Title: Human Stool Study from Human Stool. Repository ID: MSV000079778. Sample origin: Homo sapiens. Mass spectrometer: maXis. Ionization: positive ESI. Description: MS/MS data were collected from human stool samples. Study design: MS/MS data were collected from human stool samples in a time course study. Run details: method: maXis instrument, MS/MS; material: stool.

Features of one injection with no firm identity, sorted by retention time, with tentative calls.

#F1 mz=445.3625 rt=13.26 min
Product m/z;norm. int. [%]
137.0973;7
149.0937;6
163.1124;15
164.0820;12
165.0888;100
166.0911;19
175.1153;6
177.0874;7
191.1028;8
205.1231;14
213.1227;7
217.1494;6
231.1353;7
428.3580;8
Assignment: The ion is C29H49O3+. This scan alone may not settle the call. Some main peaks are unassigned, so the spectrum may be mixed.

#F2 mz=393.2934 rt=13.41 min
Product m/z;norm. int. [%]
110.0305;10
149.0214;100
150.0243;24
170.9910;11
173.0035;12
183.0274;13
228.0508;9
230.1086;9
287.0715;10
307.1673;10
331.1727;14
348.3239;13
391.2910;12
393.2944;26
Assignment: Tentative composition C22H42NaO4+. This scan alone may not settle the call.

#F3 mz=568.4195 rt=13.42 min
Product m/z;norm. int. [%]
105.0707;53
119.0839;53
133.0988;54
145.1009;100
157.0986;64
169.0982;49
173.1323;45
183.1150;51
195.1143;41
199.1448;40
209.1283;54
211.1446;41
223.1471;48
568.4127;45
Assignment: Candidate ion formulas, none certain: C30H59NNaO7+ 0.13. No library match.

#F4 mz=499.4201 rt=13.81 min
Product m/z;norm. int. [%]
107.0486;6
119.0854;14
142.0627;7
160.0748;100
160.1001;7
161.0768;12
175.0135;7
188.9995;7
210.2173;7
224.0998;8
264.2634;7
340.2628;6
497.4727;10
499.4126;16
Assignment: [M+H]+ of C32H54N2O2; a weak lead is N-behenoyl-5-hydroxytryptamide, CCCCCCCCCCCCCCCCCCCCCC(=O)NCCc1c[nH]c2ccc(O)cc12 or something close to it. Class: Indoles and derivatives. This scan alone may not settle the call. Estimated probability 0.68.
Possible structures for C32H54N2O2 [M+H]+ (probability): N-behenoyl-5-hydroxytryptamide, CCCCCCCCCCCCCCCCCCCCCC(=O)NCCc1c[nH]c2ccc(O)cc12, p=36%; something else, p=64%
Peak formulas, by exact mass: m/z 107.0486 C7H7O+; m/z 119.0854 C9H11+; m/z 160.0748 C10H10NO+; m/z 340.2628 C23H34NO+

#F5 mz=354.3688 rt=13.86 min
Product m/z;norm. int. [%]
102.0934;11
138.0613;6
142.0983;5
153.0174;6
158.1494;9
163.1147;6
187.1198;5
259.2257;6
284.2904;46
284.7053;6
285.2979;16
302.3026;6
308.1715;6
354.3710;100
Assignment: Tentative composition C23H48NO+. This scan alone may not settle the call.

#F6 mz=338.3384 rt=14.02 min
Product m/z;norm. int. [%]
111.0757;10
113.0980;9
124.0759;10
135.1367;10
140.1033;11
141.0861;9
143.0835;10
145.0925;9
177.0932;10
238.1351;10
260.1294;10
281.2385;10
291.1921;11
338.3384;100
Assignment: Tentative composition C22H44NO+. This scan alone may not settle the call.

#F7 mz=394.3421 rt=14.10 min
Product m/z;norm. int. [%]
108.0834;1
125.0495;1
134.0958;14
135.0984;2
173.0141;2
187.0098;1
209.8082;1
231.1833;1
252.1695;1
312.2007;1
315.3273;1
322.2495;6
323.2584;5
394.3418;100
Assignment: Candidate ion formulas, none certain: C23H44N3O2+ 0.12. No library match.

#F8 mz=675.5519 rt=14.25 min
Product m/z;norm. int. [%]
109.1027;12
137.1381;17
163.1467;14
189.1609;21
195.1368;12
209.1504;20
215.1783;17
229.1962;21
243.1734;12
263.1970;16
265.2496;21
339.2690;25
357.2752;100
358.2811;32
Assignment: Tentative composition C42H75O6+. Class: Steroids and steroid derivatives. This scan alone may not settle the call. Estimated probability 0.87.
Peak formulas, by exact mass: m/z 109.1027 C8H13+; m/z 163.1467 C12H19+; m/z 195.1368 C12H19O2+; m/z 215.1783 C16H23+; m/z 229.1962 C17H25+; m/z 243.1734 C17H23O+; m/z 265.2496 C18H33O+; m/z 339.2690 C24H35O+; m/z 357.2752 C24H37O2+

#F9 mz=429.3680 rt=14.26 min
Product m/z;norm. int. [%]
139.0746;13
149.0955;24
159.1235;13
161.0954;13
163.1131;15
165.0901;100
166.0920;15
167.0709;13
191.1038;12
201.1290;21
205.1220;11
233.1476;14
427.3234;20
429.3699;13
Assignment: The ion is C29H49O2+. This scan alone may not settle the call. Estimated probability 0.91.
Peak formulas, by exact mass: m/z 139.0746 C8H11O2+; m/z 149.0955 C10H13O+; m/z 161.0954 C11H13O+; m/z 163.1131 C11H15O+; m/z 165.0901 C10H13O2+; m/z 201.1290 C14H17O+; m/z 205.1220 C13H17O2+; m/z 429.3699 precursor

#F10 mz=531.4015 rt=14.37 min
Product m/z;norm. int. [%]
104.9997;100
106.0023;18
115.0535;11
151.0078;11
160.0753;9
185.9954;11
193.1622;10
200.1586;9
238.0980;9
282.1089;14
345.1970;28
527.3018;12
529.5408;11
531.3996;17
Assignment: Likely formula C30H58O5S ([M+H]+, ion C30H59O5S+). This scan alone may not settle the call. Estimated probability 0.70.
Possible structures for C30H58O5S [M+H]+ (probability): Didodecyl 3,3'-sulphinylbispropionate, CCCCCCCCCCCCOC(=O)CC[S+]([O-])CCC(=O)OCCCCCCCCCCCC, p=18%; CCCCCCCCCCCCOC(=O)CCSCCC(=O)OCCCCCCC(O)CCCCC, p=12%; something else, p=70%
Peak formulas, by exact mass: m/z 104.9997 C3H5O2S+; m/z 115.0535 C9H7+; m/z 151.0078 C4H7O4S+

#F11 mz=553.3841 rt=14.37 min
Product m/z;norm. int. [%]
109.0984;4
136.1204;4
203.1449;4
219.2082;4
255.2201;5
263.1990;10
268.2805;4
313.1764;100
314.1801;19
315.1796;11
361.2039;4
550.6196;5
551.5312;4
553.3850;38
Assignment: Tentative composition C30H58NaO5S+. Some main peaks are unassigned, so the spectrum may be mixed.

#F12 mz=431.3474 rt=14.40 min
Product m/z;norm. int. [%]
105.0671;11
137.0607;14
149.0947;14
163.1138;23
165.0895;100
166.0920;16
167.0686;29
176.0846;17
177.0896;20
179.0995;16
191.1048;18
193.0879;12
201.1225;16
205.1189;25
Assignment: Tentative composition C28H47O3+. This scan alone may not settle the call. Estimated probability 0.70.
Peak formulas, by exact mass: m/z 137.0607 C8H9O2+; m/z 149.0947 C10H13O+; m/z 165.0895 C10H13O2+; m/z 167.0686 C9H11O3+; m/z 177.0896 C11H13O2+; m/z 191.1048 C12H15O2+; m/z 193.0879 C11H13O3+

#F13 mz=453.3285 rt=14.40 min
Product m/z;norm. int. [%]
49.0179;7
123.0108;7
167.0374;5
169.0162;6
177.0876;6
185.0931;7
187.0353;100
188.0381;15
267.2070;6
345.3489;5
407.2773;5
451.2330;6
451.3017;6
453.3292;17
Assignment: Tentative composition C28H46NaO3+. This ion alone may not settle the call. Estimated probability 0.61.
Peak formulas, by exact mass: m/z 177.0876 C9H14NaO2+; m/z 185.0931 C11H14NaO+; m/z 187.0353 C9H8NaO3+; m/z 453.3292 precursor

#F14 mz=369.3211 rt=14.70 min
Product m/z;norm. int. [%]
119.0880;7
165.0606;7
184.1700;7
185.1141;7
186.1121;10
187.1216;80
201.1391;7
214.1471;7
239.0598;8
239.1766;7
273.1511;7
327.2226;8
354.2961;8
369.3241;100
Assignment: Candidate ion formulas, none certain: C20H41N4O2+ 0.08. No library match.

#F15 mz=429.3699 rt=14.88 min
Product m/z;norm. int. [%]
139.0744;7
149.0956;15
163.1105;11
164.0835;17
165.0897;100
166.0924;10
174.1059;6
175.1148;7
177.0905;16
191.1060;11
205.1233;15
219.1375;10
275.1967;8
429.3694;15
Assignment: Tentative composition C29H49O2+. Estimated probability 0.77.
Peak formulas, by exact mass: m/z 139.0744 C8H11O2+; m/z 149.0956 C10H13O+; m/z 163.1105 C11H15O+; m/z 165.0897 C10H13O2+; m/z 177.0905 C11H13O2+; m/z 191.1060 C12H15O2+; m/z 205.1233 C13H17O2+; m/z 219.1375 C14H19O2+; m/z 429.3694 precursor

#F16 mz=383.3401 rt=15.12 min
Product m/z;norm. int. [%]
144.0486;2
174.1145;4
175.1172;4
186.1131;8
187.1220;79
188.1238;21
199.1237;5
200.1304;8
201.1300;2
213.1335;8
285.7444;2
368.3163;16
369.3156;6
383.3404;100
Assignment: Tentative composition C26H43N2+. Estimated probability 0.63.
Peak formulas, by exact mass: m/z 187.1220 C12H15N2+; m/z 199.1237 C13H15N2+; m/z 383.3404 precursor

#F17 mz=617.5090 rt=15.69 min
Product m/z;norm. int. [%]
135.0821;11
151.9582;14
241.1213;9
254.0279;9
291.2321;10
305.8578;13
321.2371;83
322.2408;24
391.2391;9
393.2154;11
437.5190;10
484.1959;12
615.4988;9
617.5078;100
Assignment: The ion is C37H70NaO5+. This scan alone may not settle the call.

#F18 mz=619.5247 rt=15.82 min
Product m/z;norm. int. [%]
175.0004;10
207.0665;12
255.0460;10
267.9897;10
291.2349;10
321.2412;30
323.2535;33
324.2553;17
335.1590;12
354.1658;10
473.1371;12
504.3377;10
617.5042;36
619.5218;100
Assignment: Candidate ion formulas, none certain: C34H71N2O7+ 0.09. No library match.

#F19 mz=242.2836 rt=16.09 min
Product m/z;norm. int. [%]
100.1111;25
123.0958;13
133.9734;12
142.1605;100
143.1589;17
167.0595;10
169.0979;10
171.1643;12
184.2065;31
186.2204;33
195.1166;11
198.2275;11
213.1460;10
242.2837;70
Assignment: The ion is C16H36N+. This scan alone may not settle the call. Estimated probability 0.98.
Peak formulas, by exact mass: m/z 100.1111 C6H14N+; m/z 142.1605 C9H20N+; m/z 184.2065 C12H26N+ (C4H10 lost); m/z 186.2204 C12H28N+ (C4H8 lost); m/z 242.2837 precursor

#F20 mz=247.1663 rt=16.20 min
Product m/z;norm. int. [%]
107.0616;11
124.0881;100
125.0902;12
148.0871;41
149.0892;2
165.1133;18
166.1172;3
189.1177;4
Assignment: Tentative composition C12H19N6+. Estimated probability 0.74.
Peak formulas, by exact mass: m/z 107.0616 C6H7N2+; m/z 124.0881 C6H10N3+; m/z 148.0871 C8H10N3+ (C4H9N3 lost); m/z 165.1133 C8H13N4+ (C4H6N2 lost)

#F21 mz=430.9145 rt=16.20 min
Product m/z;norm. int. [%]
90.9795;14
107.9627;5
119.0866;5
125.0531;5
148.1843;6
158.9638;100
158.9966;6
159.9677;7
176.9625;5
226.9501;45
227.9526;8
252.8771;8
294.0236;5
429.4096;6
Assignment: Likely inorganic or metal-containing ion. This scan alone may not settle the call. Estimated probability 0.73.

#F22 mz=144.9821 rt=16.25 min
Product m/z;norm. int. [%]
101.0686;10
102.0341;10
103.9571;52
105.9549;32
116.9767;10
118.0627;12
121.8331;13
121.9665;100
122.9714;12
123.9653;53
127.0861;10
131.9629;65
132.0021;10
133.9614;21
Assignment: Likely inorganic or metal-containing ion. Estimated probability 0.80.

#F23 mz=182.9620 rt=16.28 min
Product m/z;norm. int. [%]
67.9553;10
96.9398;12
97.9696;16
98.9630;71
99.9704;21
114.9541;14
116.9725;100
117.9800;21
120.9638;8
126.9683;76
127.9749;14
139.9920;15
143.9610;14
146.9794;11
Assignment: Likely inorganic or metal-containing ion. Estimated probability 0.80.

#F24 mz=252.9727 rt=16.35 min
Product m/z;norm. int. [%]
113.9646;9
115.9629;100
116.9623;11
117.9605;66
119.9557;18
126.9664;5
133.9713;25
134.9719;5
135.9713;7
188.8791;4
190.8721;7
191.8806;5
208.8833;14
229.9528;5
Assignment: Likely inorganic or metal-containing ion. Estimated probability 0.80.

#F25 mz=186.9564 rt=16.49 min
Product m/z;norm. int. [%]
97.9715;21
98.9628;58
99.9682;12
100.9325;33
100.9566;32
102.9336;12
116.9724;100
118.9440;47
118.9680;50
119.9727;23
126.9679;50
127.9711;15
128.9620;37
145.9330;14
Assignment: Likely inorganic or metal-containing ion. Estimated probability 0.80.

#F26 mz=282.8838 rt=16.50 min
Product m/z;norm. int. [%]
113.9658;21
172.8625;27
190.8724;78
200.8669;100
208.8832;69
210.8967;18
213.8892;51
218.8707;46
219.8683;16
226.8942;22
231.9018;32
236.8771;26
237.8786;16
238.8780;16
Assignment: Likely inorganic or metal-containing ion. Estimated probability 0.80.

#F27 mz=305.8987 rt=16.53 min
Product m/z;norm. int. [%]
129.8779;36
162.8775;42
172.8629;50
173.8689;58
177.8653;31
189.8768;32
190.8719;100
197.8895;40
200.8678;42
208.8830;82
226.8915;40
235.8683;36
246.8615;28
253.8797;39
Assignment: Likely inorganic or metal-containing ion. Estimated probability 0.80.

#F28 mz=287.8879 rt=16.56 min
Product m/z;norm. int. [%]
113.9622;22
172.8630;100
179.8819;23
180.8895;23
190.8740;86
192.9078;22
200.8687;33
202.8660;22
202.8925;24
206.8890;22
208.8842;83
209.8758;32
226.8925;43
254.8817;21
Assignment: Likely inorganic or metal-containing ion. This scan alone may not settle the call. Estimated probability 0.76.

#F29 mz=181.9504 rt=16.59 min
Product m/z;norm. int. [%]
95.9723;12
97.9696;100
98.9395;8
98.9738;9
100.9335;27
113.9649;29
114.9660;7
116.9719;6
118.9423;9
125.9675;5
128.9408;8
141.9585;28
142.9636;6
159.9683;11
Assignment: Likely inorganic or metal-containing ion. Estimated probability 0.80.
